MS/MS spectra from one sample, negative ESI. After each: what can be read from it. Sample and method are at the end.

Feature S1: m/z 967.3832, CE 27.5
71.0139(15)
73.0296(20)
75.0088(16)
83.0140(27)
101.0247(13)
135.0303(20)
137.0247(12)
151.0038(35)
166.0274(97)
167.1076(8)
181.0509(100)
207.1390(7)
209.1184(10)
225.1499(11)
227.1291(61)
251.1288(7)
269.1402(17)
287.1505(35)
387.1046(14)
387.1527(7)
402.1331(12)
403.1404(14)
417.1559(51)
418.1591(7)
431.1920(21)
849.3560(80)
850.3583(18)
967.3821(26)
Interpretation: Fragments with one fitting formula: 101.0247 C4H5O3-, 83.0140 C4H3O2-, 75.0088 C2H3O3-, 73.0296 C3H5O2-, 71.0139 C3H3O2-. No confident formula. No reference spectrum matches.

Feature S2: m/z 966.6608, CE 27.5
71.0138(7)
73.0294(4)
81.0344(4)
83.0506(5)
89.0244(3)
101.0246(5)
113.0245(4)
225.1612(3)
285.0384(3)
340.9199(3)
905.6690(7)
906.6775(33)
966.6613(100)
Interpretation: Fragments with one fitting formula: 113.0245 C5H5O3-, 101.0246 C4H5O3-, 83.0506 C5H7O-, 81.0344 C5H5O-, 71.0138 C3H3O2-. No confident formula. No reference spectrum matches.

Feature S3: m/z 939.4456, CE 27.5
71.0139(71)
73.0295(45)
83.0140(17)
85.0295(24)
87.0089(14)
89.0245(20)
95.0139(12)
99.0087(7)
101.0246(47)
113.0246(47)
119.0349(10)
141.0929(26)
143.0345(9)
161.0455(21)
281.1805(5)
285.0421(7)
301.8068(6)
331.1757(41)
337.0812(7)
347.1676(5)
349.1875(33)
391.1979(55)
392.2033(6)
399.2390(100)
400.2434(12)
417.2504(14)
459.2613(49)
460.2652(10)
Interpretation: Best ion formula, uncertain: C43H71O22-. (p = 0.61).

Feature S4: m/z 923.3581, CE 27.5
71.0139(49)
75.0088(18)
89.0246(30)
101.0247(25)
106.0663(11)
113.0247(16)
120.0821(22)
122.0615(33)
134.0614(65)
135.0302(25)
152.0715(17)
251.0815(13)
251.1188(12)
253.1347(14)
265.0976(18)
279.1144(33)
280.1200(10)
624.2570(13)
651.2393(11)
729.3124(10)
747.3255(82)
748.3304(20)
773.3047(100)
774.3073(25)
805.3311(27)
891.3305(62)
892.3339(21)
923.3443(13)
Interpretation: Neutral losses: C6H8O6 to 747.3255. Fragments with one fitting formula: 122.0615 C7H8NO-, 120.0821 C8H10N-, 101.0247 C4H5O3-, 89.0246 C3H5O3-, 71.0139 C3H3O2-. Often a marker: 89.0246 (lactate); isomers are possible. No confident formula. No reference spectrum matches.

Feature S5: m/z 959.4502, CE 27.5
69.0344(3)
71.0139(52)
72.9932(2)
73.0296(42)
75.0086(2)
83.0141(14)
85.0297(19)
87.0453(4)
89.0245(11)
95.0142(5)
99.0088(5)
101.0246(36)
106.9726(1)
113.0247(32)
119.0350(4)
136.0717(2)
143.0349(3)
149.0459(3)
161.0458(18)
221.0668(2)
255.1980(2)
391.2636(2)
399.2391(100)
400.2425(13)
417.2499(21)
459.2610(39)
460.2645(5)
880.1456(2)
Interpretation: Fragments with one fitting formula: 113.0247 C5H5O3-, 101.0246 C4H5O3-, 85.0297 C4H5O2-, 73.0296 C3H5O2-, 71.0139 C3H3O2-. Often a marker: 113.0247 (hexuronic acid or hexose fragment); isomers are possible. No confident formula. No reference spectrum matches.

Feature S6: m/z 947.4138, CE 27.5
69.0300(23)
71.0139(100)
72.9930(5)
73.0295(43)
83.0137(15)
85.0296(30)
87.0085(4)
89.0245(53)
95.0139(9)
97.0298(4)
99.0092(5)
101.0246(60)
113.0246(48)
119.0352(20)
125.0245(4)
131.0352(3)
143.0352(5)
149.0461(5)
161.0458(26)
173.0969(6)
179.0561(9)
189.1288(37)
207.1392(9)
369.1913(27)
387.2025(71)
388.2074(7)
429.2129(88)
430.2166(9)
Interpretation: Best ion formula, uncertain: C44H67O22-. (p = 0.81).

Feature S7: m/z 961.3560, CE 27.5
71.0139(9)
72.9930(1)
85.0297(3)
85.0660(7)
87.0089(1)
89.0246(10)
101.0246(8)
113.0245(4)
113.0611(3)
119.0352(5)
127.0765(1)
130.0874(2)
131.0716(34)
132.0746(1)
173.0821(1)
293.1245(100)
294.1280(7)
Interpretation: Fragments with one fitting formula: 131.0716 C6H11O3-, 101.0246 C4H5O3-, 89.0246 C3H5O3-, 85.0660 C5H9O-, 71.0139 C3H3O2-. No confident formula. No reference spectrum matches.

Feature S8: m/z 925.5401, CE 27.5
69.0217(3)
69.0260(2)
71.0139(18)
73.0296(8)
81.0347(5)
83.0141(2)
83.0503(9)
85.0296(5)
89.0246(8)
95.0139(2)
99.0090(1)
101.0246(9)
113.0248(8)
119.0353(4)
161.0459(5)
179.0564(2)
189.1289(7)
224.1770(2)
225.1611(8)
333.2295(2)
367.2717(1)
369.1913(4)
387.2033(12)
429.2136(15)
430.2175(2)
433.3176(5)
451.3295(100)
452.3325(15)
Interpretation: Fragments with one fitting formula: 113.0248 C5H5O3-, 101.0246 C4H5O3-, 89.0246 C3H5O3-, 83.0503 C5H7O-, 71.0139 C3H3O2-. No confident formula. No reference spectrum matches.

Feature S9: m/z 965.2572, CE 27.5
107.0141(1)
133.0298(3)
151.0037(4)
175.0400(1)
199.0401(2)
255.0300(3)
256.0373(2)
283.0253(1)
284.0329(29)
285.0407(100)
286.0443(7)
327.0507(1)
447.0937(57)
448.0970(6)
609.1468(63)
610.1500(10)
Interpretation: Best ion formula, uncertain: C43H49O25-. (p = 0.86).

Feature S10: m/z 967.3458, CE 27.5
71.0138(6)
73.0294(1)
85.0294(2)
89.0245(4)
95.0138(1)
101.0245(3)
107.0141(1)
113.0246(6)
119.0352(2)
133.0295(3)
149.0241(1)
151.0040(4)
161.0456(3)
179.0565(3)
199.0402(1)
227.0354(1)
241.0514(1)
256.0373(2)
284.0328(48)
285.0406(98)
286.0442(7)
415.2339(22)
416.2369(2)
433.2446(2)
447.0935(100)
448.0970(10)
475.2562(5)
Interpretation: Fragments with one fitting formula: 113.0246 C5H5O3-, 71.0138 C3H3O2-. No confident formula. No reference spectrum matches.

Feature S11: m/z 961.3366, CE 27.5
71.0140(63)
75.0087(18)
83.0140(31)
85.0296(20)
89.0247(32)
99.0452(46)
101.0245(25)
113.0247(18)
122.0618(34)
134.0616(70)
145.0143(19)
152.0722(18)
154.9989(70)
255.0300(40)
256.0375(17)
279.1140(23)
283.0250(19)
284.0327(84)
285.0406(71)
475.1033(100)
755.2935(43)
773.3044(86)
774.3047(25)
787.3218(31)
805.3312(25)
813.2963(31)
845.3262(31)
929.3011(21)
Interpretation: Fragments with one fitting formula: 122.0618 C7H8NO-, 99.0452 C5H7O2-, 89.0247 C3H5O3-, 83.0140 C4H3O2-, 71.0140 C3H3O2-. Often a marker: 89.0247 (lactate); isomers are possible. No confident formula. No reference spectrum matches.

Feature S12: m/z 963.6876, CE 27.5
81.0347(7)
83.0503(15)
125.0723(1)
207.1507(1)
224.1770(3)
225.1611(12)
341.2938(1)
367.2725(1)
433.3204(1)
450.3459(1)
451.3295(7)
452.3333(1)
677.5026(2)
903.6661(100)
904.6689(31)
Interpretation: Neutral losses: C2H4O2 to 903.6661. Tentatively O=C1CCCCC(=O)NCCCCCCNC(=O)CCCCC(=O)NCCCCCCNC(=O)CCCCC(=O)NCCCCCCNC(=O)CCCCC(=O)NCCCCCCN1 (C48H88N8O8, [M+CH3COO]-). (p = 0.68).
Chance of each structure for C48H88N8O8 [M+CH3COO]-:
O=C1CCCCC(=O)NCCCCCCNC(=O)CCCCC(=O)NCCCCCCNC(=O)CCCCC(=O)NCCCCCCNC(=O)CCCCC(=O)NCCCCCCN1 0.68
something else 0.32

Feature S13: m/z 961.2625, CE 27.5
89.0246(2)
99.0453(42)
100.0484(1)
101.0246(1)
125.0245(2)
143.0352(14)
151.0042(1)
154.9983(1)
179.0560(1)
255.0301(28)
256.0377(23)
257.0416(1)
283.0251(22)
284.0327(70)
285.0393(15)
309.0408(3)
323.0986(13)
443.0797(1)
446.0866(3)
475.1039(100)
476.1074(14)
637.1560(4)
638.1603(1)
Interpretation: Best ion formula, uncertain: C44H49O24-. Class: Flavonoids. (p = 0.87).

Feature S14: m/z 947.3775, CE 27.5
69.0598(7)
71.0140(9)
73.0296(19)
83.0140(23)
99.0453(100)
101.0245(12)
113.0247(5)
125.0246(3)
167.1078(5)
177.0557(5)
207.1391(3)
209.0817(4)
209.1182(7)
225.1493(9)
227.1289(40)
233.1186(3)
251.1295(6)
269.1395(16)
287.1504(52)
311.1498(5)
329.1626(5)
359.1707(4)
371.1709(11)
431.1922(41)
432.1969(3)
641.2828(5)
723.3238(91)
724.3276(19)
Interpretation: Best ion formula, uncertain: C43H63O23-. (p = 0.59).

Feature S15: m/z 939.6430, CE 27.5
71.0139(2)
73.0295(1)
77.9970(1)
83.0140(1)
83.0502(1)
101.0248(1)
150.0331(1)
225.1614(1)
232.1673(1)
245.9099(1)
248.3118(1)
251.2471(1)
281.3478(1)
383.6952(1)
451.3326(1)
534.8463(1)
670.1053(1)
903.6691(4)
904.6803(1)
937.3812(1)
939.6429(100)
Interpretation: Neutral losses: HCl to 903.6691. Fragments with one fitting formula: 101.0248 C4H5O3-, 83.0502 C5H7O-, 83.0140 C4H3O2-, 73.0295 C3H5O2-, 71.0139 C3H3O2-. No confident formula. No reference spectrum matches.

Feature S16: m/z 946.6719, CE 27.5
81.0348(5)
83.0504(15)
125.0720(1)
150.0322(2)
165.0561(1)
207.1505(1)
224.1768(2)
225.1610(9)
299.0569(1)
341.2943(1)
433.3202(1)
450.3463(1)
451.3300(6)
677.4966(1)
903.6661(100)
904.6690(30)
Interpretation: Neutral losses: HNCO to 903.6661. Fragments with one fitting formula: 83.0504 C5H7O-, 81.0348 C5H5O-. No confident formula. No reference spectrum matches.

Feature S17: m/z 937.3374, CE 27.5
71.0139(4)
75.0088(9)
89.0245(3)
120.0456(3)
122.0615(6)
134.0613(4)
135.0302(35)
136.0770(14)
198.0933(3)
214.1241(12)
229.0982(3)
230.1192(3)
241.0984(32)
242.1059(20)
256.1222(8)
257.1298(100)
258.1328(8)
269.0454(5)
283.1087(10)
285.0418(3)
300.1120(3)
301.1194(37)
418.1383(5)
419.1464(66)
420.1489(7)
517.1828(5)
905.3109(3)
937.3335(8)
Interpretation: Fragments with one fitting formula: 136.0770 C8H10NO-, 122.0615 C7H8NO-, 75.0088 C2H3O3-. No confident formula. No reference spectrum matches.

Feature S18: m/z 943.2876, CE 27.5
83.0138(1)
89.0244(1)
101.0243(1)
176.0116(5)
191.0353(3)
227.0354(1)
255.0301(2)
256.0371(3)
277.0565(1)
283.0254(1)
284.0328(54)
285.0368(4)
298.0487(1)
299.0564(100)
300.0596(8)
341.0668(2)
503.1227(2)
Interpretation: Best ion formula, uncertain: C45H51O22-. (p = 0.51).

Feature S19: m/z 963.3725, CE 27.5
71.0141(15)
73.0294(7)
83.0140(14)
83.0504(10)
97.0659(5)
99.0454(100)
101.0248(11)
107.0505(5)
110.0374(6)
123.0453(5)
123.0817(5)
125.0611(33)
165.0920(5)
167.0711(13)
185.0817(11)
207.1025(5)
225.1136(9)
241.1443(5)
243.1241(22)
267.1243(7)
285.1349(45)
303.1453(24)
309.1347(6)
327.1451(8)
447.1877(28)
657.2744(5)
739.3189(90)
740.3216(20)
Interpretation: Best ion formula, uncertain: C43H63O24-. (p = 0.53).

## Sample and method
Source given for the study: Platycodon grandiflorus
MS platform: Q Exactive
Study: Reference metabolome of Platycodon grandiflorus, several tissues, redundant spectra removed
